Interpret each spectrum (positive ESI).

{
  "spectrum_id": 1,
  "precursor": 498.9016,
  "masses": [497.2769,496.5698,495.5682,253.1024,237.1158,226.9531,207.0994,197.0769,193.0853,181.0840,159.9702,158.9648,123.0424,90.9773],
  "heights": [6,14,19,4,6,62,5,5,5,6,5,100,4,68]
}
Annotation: Probably not a sample metabolite as such: salt cluster ion, C7H3O10F6Na6+. Confidence 0.96. Elutes at 10.7 min.

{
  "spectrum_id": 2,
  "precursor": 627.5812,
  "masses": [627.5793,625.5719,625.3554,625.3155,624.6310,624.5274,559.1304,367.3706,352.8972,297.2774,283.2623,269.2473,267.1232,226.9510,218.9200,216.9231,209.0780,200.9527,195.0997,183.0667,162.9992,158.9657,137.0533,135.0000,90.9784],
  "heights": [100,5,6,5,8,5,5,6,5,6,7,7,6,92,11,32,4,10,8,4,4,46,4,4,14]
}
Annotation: Reads as inorganic or metal-containing ion. Confidence 0.80. Elutes at 11.3 min.

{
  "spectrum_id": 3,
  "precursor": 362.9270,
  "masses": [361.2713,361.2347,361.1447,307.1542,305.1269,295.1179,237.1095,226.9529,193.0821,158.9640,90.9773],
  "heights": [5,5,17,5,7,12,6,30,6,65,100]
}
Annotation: Reads as inorganic or metal-containing ion. Confidence 0.80. Elutes at 11.5 min.

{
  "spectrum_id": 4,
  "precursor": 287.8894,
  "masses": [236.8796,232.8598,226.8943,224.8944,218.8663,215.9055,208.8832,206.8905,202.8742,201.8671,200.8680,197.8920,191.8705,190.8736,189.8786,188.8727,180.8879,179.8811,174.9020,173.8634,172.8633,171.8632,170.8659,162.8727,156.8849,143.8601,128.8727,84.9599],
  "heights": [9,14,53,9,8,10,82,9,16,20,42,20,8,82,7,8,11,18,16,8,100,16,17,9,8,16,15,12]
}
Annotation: Reads as inorganic or metal-containing ion. Confidence 0.80. Elutes at 12.3 min.

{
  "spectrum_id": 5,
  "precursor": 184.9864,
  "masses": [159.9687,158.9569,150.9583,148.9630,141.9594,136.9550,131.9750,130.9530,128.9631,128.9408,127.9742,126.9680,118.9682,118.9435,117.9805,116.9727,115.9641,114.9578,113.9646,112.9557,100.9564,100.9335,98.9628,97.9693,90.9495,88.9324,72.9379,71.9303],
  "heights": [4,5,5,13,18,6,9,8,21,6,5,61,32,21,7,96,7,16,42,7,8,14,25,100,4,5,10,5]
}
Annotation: Reads as inorganic or metal-containing ion. Confidence 0.80. Elutes at 12.3 min.

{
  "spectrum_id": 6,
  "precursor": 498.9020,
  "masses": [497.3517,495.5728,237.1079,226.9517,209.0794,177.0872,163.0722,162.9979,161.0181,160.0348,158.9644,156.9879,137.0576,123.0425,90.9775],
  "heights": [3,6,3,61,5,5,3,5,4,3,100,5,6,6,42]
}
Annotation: Probably not a sample metabolite as such: salt cluster ion, C7H3O10F6Na6+. Confidence 0.96. Elutes at 11.8 min.

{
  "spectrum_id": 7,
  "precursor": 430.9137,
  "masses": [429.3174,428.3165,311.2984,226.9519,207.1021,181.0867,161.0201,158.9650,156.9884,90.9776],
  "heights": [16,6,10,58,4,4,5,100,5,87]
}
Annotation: Reads as inorganic or metal-containing ion. Confidence 0.80. Elutes at 11.4 min.

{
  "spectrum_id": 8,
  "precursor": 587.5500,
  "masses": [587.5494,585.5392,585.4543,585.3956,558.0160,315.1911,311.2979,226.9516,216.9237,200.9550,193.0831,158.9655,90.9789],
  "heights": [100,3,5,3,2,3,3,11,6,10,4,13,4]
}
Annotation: Reads as inorganic or metal-containing ion. Confidence 0.80. Elutes at 10.7 min.

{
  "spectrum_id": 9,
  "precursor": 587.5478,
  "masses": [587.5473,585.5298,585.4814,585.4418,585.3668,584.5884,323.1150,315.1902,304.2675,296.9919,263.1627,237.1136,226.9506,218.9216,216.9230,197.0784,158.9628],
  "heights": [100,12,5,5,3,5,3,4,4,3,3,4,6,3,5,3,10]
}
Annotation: Reads as inorganic or metal-containing ion. A better scan would help confirm this. Confidence 0.72. Elutes at 11.5 min.

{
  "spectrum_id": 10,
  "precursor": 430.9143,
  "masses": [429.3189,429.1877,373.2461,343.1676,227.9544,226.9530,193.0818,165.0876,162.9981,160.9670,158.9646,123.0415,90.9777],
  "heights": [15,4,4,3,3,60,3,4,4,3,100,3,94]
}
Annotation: Probably not a sample metabolite as such: salt cluster ion, C6H6O12Na7+. Confidence 0.84. Elutes at 11.9 min.

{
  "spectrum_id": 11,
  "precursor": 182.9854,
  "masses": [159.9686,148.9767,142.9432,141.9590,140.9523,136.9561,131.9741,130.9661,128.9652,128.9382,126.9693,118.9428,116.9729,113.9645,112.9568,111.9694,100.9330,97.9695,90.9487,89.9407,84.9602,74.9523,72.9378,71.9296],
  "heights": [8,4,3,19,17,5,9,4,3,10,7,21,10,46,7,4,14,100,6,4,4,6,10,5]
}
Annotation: Reads as inorganic or metal-containing ion. Confidence 0.80. Elutes at 12.4 min.

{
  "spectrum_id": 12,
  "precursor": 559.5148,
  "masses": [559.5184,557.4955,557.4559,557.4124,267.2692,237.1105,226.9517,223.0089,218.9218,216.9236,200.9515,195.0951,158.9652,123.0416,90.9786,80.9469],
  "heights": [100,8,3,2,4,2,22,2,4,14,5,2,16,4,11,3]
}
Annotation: Reads as inorganic or metal-containing ion. Confidence 0.80. Elutes at 11.0 min.

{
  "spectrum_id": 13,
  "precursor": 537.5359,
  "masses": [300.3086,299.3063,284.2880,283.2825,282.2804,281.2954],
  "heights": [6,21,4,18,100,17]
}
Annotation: Tentatively N-[2-(hexadecanoylamino)ethyl]hexadecanamide, CCCCCCCCCCCCCCCC(=O)NCCNC(=O)CCCCCCCCCCCCCCC or a related isomer (C34H68N2O2, [M+H]+). Confidence 0.68. Elutes at 11.4 min.
Ranked candidates for C34H68N2O2 [M+H]+: N-[2-(hexadecanoylamino)ethyl]hexadecanamide, CCCCCCCCCCCCCCCC(=O)NCCNC(=O)CCCCCCCCCCCCCCC (68%); not listed (32%)
Annotated peaks: 281.2954: C18H37N2+; 282.2804: C18H36NO+; 299.3063: C18H39N2O+

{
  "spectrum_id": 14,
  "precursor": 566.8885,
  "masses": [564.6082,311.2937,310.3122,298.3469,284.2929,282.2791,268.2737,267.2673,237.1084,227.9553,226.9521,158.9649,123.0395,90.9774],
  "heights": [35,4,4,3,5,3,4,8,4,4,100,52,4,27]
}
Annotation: Reads as inorganic or metal-containing ion. Confidence 0.80. Elutes at 11.9 min.

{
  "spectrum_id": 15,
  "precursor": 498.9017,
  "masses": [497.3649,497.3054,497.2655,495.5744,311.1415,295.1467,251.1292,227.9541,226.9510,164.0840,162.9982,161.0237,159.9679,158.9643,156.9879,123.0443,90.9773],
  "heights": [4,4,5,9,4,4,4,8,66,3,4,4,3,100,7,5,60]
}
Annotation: Probably not a sample metabolite as such: salt cluster ion, C7H3O10F6Na6+. Confidence 0.96. Elutes at 11.3 min.

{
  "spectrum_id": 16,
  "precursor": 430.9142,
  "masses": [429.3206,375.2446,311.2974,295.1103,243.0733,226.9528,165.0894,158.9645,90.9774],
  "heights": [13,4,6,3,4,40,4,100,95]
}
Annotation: Probably not a sample metabolite as such: salt cluster ion, C6H6O12Na7+. Confidence 0.84. Elutes at 10.8 min.

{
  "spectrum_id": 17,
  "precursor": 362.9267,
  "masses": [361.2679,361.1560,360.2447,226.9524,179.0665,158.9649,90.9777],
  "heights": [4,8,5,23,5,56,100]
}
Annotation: Reads as inorganic or metal-containing ion. Confidence 0.80. Elutes at 10.9 min.

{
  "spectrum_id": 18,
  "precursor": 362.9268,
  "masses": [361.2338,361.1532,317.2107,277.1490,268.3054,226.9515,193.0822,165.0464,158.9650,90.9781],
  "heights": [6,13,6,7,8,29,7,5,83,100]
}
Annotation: Reads as inorganic or metal-containing ion. Confidence 0.80. Elutes at 12.0 min.

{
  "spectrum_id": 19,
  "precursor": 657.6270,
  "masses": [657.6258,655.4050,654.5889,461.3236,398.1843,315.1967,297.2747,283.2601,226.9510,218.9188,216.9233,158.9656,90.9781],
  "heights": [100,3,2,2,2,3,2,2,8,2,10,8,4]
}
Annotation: Reads as inorganic or metal-containing ion. Confidence 0.80. Elutes at 11.2 min.

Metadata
Organism or sample type: Mus musculus
Acquired on: maXis
Extract: 50% methanol
Material: feces
Health: healthy
Treatment: Salmonella infection
Method: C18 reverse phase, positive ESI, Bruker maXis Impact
Sex: female
Time: day 10
Project: SEED - Mouse Fecal Samples
Tags: mouse, fecal, CMI, SEED
Repository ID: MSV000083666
